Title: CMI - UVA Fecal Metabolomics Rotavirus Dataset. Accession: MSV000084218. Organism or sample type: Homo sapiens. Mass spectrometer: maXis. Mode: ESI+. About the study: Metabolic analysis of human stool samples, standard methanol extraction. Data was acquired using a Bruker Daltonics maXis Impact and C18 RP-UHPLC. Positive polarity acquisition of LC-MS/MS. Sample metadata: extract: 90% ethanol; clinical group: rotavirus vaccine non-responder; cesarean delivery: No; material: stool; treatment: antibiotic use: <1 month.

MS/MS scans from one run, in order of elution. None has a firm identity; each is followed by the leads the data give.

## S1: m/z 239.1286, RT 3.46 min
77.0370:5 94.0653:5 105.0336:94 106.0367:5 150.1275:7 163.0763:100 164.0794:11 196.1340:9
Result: C13H19O4+; most likely C13H18O4 as [M+H]+. No structure assigned. Class: Benzene and substituted derivatives. This scan alone may not settle the call.
Annotated peaks: 163.0763: C10H11O2+; 105.0336: C7H5O+

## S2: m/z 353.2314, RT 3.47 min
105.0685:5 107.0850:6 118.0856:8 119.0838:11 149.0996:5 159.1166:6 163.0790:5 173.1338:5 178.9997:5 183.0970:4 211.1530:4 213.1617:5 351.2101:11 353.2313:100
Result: Best ion formula, uncertain: C18H34NaO5+. This ion alone may not settle the call.

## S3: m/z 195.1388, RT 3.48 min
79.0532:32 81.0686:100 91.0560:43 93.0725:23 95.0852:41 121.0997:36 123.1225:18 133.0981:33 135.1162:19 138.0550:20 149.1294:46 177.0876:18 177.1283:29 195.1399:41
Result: The ion is C12H19O2+. Much of the strong signal is not assigned to this ion.

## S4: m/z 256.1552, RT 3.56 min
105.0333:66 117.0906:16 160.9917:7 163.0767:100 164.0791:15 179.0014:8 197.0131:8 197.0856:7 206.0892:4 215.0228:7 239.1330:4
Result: The ion is C13H22NO4+. This scan alone may not settle the call.

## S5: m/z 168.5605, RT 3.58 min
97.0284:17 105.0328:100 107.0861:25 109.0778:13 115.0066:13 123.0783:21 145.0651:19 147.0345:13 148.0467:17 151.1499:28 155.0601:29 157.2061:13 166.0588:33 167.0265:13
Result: No confident formula. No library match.

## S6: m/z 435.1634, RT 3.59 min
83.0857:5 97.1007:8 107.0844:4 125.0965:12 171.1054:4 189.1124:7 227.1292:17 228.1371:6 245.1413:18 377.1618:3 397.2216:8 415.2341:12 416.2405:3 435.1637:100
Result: Best ion formula, uncertain: C20H28NaO9+. This ion alone may not settle the call.

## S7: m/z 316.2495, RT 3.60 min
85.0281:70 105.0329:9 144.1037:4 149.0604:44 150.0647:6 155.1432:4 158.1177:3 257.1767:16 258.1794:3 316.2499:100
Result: The ion is C17H34NO4+. Class: Fatty Acyls. This scan alone may not settle the call.
Annotated peaks: 316.2499: C17H34NO4+ (precursor); 158.1177: C8H16NO2+; 155.1432: C10H19O+; 149.0604: C9H9O2+; 105.0329: C7H5O+; 85.0281: C4H5O2+

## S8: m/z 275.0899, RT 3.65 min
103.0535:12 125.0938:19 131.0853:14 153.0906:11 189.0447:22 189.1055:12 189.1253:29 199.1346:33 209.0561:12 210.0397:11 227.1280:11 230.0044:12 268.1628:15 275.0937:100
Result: Small ions: 131.0853 C10H11+. No confident formula. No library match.

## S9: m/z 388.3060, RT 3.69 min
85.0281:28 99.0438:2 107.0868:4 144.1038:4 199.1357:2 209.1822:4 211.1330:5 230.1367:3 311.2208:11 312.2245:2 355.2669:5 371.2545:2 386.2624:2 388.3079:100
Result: Best ion formula, uncertain: C21H42NO5+. Class: Fatty Acyls.
Annotated peaks: 388.3079: C21H42NO5+ (precursor); 311.2208: C18H31O4+; 211.1330: C12H19O3+; 99.0438: C5H7O2+; 85.0281: C4H5O2+

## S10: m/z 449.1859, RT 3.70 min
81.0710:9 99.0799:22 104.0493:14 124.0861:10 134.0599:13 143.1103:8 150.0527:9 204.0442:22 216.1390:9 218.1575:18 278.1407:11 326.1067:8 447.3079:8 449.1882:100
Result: C21H29N4O5S+; most likely C21H28N4O5S as [M+H]+. No structure assigned. This scan alone may not settle the call.
Annotated peaks: 449.1882: C21H29N4O5S+ (precursor); 326.1067: C15H20NO5S+; 218.1575: C11H24NOS+; 216.1390: C14H18NO+; 134.0599: C8H8NO+; 124.0861: C6H10N3+; 104.0493: C7H6N+; 99.0799: C6H11O+

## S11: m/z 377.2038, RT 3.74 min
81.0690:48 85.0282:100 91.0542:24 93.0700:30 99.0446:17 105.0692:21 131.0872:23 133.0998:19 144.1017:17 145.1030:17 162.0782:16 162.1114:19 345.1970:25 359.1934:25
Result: Neutral losses: H2O to 359.1934. Small ions: 99.0446 C5H7O2+, 93.0700 C7H9+, 91.0542 C7H7+, 85.0282 C4H5O2+. No confident formula. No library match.

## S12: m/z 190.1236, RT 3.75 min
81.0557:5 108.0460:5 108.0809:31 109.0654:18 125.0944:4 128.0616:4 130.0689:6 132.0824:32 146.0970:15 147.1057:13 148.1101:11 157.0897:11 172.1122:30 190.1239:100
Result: C12H16NO+; most likely C12H15NO as [M+H]+. No structure assigned.
Annotated peaks: 190.1239: C12H16NO+ (precursor); 172.1122: C12H14N+; 157.0897: C11H11N+•; 146.0970: C10H12N+; 128.0616: C10H8+•; 109.0654: C7H9O+; 108.0809: C7H10N+
Structure candidates for C12H15NO [M+H]+, most likely first: 4-(3-methylanilino)pent-3-en-2-one, CC(=O)C=C(C)Nc1cccc(C)c1 (0.21); 4-(4-methylanilino)pent-3-en-2-one, CC(=O)C=C(C)Nc1ccc(C)cc1 (0.05); not listed (0.74)

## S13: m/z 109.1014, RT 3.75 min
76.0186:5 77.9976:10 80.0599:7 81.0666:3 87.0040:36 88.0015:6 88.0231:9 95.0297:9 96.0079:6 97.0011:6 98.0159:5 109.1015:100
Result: Best ion formula, uncertain: C8H13+. This scan alone may not settle the call.

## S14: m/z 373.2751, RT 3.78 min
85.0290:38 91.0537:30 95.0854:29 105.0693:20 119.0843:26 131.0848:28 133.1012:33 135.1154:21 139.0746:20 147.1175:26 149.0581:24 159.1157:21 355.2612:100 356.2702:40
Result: The ion is C24H37O3+. Class: Steroids and steroid derivatives.
Annotated peaks: 356.2702: C24H36O2+•; 147.1175: C11H15+; 139.0746: C8H11O2+; 133.1012: C10H13+; 131.0848: C10H11+; 105.0693: C8H9+; 95.0854: C7H11+; 91.0537: C7H7+; 85.0290: C4H5O2+

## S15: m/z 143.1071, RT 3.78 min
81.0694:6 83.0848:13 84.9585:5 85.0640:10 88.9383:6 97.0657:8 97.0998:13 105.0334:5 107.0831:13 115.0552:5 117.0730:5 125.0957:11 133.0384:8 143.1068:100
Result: Neutral losses: H2O to 125.0957, C2H6O to 97.0657, C2H4O2 to 83.0848. Small ions: 81.0694 C6H9+. No confident formula. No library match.

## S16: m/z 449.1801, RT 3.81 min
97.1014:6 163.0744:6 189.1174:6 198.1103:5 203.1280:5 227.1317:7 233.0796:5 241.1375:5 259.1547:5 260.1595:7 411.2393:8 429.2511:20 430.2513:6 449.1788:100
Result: Small ions: 97.1014 C7H13+. No confident formula. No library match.

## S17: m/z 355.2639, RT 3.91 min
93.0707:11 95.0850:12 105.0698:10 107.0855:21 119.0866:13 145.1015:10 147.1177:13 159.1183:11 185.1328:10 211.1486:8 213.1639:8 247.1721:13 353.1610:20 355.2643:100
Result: C24H35O2+; most likely C24H38O4 as [M+H-2H2O]+. No structure assigned.
Annotated peaks: 355.2643: C24H35O2+ (precursor); 213.1639: C16H21+; 211.1486: C16H19+; 185.1328: C14H17+; 147.1177: C11H15+; 145.1015: C11H13+; 119.0866: C9H11+; 107.0855: C8H11+; 105.0698: C8H9+; 95.0850: C7H11+; 93.0707: C7H9+
Structure candidates for C24H38O4 [M+H-2H2O]+, most likely first: Apocholic acid, CC(CCC(=O)O)C1CCC2=C3CCC4CC(O)CCC4(C)C3CC(O)C21C (0.16); CC(CCC(=O)O)C1CCC2C3C(O)CC4CCC=CC4(C)C3CC(O)C12C (0.10); not listed (0.74)

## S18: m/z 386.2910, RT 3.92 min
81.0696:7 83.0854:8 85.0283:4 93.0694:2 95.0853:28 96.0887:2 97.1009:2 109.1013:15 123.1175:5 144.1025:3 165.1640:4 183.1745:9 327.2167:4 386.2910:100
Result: C21H40NO5+; most likely C21H39NO5 as [M+H]+. No structure assigned.
Annotated peaks: 327.2167: C18H31O5+; 183.1745: C12H23O+; 165.1640: C12H21+; 144.1025: C7H14NO2+; 123.1175: C9H15+; 109.1013: C8H13+; 97.1009: C7H13+; 95.0853: C7H11+; 93.0694: C7H9+; 85.0283: C4H5O2+; 83.0854: C6H11+; 81.0696: C6H9+

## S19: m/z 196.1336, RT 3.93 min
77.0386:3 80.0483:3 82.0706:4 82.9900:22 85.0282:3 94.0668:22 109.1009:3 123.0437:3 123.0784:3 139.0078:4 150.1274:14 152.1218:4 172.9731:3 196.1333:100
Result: The ion is C11H18NO2+.

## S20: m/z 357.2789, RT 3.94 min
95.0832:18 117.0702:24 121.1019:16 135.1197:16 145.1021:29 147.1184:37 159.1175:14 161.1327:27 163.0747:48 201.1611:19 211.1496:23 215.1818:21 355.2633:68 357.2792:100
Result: Best ion formula, uncertain: C24H37O2+.

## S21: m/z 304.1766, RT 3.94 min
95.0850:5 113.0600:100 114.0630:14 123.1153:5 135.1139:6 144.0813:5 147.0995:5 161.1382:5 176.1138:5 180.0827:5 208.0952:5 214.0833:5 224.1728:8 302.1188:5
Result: Best ion formula, uncertain: C14H26NO6+. This scan alone may not settle the call.
Annotated peaks: 144.0813: C10H10N+; 113.0600: C6H9O2+; 95.0850: C7H11+

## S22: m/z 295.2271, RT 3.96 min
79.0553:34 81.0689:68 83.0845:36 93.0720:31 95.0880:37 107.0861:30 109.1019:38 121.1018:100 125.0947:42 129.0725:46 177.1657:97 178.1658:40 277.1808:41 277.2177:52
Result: The ion is C18H31O3+. Much of the strong signal is not assigned to this ion.

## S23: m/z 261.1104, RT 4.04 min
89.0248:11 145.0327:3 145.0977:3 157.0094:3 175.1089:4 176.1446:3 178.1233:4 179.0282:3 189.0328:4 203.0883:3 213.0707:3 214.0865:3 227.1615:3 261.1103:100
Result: Best ion formula, uncertain: C13H18NaO4+. This scan alone may not settle the call.

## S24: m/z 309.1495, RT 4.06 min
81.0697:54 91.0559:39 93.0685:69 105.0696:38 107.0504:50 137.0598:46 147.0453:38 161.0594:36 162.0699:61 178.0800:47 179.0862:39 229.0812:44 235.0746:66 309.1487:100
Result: Best ion formula, uncertain: C20H21O3+.

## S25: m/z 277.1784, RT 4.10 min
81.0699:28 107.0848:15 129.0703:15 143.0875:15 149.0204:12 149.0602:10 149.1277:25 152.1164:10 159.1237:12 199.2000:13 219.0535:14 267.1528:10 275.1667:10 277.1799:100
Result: Small ions: 159.1237 C6H15N4O+, 129.0703 C10H9+, 81.0699 C6H9+. No confident formula. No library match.

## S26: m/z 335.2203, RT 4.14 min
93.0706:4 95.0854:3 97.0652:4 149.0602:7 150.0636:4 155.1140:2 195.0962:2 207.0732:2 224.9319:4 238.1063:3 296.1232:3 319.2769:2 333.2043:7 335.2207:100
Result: Best ion formula, uncertain: C18H32NaO4+.

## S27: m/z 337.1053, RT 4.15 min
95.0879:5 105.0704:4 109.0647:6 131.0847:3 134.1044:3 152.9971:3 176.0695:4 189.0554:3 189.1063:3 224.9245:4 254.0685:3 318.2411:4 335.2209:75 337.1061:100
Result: Best ion formula, uncertain: C18H18NaO5+. This scan alone may not settle the call.

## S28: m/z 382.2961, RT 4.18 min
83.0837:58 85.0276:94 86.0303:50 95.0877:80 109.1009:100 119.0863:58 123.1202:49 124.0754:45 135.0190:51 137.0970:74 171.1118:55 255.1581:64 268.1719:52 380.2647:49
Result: Small ions: 119.0863 C9H11+, 109.1009 C8H13+. No confident formula. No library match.

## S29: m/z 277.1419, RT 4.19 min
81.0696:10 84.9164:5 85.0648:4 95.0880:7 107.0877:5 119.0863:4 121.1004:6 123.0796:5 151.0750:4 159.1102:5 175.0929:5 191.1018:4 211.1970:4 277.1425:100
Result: Best ion formula, uncertain: C14H22NaO4+.
